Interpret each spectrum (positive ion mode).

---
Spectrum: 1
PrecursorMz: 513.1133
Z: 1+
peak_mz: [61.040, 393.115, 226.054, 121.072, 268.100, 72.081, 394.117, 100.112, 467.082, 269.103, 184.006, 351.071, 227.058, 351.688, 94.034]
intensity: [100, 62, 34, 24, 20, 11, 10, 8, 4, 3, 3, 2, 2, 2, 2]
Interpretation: Fragments with one fitting formula: 100.112 C6H14N+, 72.081 C4H10N+. tR 3.3 min.

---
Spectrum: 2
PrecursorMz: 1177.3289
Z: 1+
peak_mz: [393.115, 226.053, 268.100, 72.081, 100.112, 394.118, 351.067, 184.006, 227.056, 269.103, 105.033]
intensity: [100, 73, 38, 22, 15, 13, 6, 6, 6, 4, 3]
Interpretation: Fragments with one fitting formula: 100.112 C6H14N+, 72.081 C4H10N+. tR 3.3 min.

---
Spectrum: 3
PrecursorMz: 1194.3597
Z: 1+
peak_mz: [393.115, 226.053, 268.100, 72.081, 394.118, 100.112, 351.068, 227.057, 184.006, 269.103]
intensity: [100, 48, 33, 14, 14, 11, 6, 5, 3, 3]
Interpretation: Fragments with one fitting formula: 100.112 C6H14N+, 72.081 C4H10N+. tR 3.3 min.

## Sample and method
Sample origin: Rattus norvegicus
Acquired on: Q Exactive
Preparation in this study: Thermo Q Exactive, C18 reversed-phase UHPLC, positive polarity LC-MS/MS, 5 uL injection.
Sample: method: C18 RP-UHPLC, Q Exactive, positive mode; material: urine
Keywords: Urine, Plasma, metabolomics
Repository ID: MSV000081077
